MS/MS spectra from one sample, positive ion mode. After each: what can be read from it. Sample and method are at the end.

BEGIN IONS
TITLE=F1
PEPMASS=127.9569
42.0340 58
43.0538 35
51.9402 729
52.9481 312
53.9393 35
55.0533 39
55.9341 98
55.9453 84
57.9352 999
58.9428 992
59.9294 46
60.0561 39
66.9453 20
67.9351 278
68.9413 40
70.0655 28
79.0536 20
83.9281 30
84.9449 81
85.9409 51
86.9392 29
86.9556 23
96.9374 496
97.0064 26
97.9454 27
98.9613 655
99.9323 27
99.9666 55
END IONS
Reads as inorganic or metal-containing ion. Estimated probability 0.80.

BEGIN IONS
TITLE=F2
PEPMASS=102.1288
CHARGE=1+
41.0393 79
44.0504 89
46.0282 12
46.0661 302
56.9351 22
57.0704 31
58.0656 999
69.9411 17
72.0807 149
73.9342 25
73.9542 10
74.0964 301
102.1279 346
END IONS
Likely Triethylamine, CCN(CC)CC (C6H15N, [M+H]+). Likely class: Organonitrogen compounds. Estimated probability 0.80.
Chance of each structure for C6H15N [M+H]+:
  Triethylamine, CCN(CC)CC, p=0.80
  something else, p=0.20
Peak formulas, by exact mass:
  41.0393 = C3H5+
  44.0504 = C2H6N+
  46.0661 = C2H8N+
  58.0656 = C3H8N+
  72.0807 = C4H10N+
  74.0964 = C4H12N+
  102.1279 = C6H16N+ (precursor)

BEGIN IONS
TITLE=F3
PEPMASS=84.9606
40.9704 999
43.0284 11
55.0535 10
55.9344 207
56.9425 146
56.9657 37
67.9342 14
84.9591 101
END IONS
Reads as inorganic or metal-containing ion. Estimated probability 0.80.

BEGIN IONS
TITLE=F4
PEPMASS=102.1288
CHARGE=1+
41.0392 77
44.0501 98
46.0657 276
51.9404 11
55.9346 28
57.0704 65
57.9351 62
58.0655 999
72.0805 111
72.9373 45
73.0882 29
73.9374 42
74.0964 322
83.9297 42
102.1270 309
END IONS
Likely Triethylamine, CCN(CC)CC (C6H15N, [M+H]+). Likely class: Organonitrogen compounds. Estimated probability 0.80.
Chance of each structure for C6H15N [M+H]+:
  Triethylamine, CCN(CC)CC, p=0.80
  something else, p=0.20
Peak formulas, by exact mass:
  41.0392 = C3H5+
  44.0501 = C2H6N+
  46.0657 = C2H8N+
  57.0704 = C4H9+
  58.0655 = C3H8N+
  72.0805 = C4H10N+
  74.0964 = C4H12N+
  102.1270 = C6H16N+ (precursor)

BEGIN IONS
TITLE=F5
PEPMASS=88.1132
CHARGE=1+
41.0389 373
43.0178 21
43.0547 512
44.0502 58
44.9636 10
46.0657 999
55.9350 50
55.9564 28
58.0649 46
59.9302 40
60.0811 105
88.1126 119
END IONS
Ion C5H14N+, likely [M+H]+ of C5H13N; structure open. Likely class: Organonitrogen compounds. Estimated probability 0.89.
Chance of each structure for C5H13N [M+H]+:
  N-ethylpropan-1-amine, CCCNCC, p=0.16
  N,N-dimethylpropan-1-amine, CCCN(C)C, p=0.08
  N-ethylpropan-2-amine, CCNC(C)C, p=0.04
  methanidyl-methyl-propan-2-ylazanium, [CH2-][NH+](C)C(C)C, p=0.03
  something else, p=0.69
Peak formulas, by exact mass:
  41.0389 = C3H5+
  43.0547 = C3H7+
  44.0502 = C2H6N+
  46.0657 = C2H8N+
  58.0649 = C3H8N+
  60.0811 = C3H10N+
  88.1126 = C5H14N+ (precursor)

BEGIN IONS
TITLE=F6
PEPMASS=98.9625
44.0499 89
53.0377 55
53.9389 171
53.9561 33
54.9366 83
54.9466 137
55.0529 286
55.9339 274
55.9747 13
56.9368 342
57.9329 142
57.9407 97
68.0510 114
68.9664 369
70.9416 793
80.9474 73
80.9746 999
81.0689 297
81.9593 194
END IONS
Reads as inorganic or metal-containing ion. This scan alone may not settle the call. Estimated probability 0.78.

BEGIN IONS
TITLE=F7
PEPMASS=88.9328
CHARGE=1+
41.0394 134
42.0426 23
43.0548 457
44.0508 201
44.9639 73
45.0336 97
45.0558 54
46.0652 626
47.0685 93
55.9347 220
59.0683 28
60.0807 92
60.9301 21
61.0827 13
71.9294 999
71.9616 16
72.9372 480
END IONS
Probably not a sample metabolite as such: iron adduct ion, FeHO2+. Estimated probability 0.97.

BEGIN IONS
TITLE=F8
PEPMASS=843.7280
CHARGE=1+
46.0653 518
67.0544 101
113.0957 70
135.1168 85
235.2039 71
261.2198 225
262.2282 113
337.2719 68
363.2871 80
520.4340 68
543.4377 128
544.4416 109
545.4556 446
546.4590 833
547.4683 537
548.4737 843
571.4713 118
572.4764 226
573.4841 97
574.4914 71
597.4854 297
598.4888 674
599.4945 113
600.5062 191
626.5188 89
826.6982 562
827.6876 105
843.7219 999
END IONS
Mass differences fit NH3 to 826.6982. Small ions: 135.1168 C10H15+, 67.0544 C5H7+, 46.0653 C2H8N+.

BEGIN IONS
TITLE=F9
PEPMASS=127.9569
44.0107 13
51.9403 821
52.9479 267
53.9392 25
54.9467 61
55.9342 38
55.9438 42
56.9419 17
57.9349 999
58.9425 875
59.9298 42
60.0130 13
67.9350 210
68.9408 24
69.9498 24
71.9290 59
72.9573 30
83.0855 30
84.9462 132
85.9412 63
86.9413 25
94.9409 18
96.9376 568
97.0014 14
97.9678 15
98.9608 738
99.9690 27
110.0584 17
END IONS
Reads as inorganic or metal-containing ion. Estimated probability 0.80.

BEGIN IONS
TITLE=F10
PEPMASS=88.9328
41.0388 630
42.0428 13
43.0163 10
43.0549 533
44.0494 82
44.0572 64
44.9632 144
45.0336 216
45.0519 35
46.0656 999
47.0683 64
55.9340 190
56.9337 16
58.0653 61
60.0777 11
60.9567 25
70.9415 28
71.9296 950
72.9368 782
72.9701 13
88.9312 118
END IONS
Probably not a sample metabolite as such: iron adduct ion, FeHO2+. Estimated probability 0.97.

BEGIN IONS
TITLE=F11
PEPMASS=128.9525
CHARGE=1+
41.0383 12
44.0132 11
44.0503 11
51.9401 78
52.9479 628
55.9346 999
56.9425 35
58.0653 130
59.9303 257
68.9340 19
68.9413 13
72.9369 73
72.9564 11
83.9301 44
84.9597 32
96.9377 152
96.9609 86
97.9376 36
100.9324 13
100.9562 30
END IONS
Reads as inorganic or metal-containing ion. Estimated probability 0.80.

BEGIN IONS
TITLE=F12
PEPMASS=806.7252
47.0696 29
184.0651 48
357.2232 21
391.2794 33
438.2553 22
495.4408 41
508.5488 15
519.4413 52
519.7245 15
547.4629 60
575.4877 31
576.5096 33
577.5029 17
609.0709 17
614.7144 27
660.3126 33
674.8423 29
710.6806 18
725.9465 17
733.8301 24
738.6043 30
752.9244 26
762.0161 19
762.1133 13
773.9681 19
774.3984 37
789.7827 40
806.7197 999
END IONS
Best ion formula, uncertain: C50H96NO6+.

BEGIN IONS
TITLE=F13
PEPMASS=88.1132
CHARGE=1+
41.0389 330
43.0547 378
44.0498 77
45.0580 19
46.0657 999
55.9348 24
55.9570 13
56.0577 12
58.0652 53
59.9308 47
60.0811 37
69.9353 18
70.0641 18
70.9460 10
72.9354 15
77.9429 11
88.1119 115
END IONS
Ion C5H14N+, likely [M+H]+ of C5H13N; structure open. Likely class: Organonitrogen compounds. Estimated probability 0.89.
Chance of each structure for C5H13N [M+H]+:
  N-ethylpropan-1-amine, CCCNCC, p=0.16
  N,N-dimethylpropan-1-amine, CCCN(C)C, p=0.08
  N-ethylpropan-2-amine, CCNC(C)C, p=0.04
  methanidyl-methyl-propan-2-ylazanium, [CH2-][NH+](C)C(C)C, p=0.03
  something else, p=0.69
Peak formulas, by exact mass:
  41.0389 = C3H5+
  43.0547 = C3H7+
  44.0498 = C2H6N+
  46.0657 = C2H8N+
  58.0652 = C3H8N+
  88.1119 = C5H14N+ (precursor)

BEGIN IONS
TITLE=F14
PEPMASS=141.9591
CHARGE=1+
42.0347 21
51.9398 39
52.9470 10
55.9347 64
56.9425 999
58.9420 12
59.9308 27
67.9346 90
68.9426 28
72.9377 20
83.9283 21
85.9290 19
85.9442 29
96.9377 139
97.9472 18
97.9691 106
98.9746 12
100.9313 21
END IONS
Reads as inorganic or metal-containing ion. Estimated probability 0.80.

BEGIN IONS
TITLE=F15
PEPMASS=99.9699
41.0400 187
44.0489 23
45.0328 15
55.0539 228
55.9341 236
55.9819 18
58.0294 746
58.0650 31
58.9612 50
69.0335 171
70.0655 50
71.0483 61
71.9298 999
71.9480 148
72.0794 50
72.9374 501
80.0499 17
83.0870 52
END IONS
Unknown.

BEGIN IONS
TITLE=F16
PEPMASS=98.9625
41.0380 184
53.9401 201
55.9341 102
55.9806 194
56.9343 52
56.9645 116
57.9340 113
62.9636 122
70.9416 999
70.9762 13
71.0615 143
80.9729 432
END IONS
Reads as inorganic or metal-containing ion. Estimated probability 0.80.

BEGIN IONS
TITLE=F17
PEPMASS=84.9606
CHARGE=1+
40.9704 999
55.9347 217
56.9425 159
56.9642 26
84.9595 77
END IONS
Reads as inorganic or metal-containing ion. Estimated probability 0.80.

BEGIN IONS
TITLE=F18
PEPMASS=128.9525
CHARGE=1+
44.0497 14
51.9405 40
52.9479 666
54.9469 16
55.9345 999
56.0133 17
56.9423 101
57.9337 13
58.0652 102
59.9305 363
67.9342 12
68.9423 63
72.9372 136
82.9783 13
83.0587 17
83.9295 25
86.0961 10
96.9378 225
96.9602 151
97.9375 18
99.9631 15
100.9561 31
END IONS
Reads as inorganic or metal-containing ion. Estimated probability 0.80.

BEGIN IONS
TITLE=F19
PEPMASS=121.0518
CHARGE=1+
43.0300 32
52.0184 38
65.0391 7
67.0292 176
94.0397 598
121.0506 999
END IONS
Likely Purine, c1ncc2nc[nH]c2n1 (C5H4N4, [M+H]+). Estimated probability 0.86.
Chance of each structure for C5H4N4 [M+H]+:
  Purine, c1ncc2nc[nH]c2n1, p=0.86
  something else, p=0.14
Peak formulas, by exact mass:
  52.0184 = C3H2N+
  67.0292 = C3H3N2+
  94.0397 = C4H4N3+
  121.0506 = C5H5N4+ (precursor)

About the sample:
Source: Homo sapiens
MS platform: 6545 Q-TOF LC/MS
Dose: 25 uL injection
Project: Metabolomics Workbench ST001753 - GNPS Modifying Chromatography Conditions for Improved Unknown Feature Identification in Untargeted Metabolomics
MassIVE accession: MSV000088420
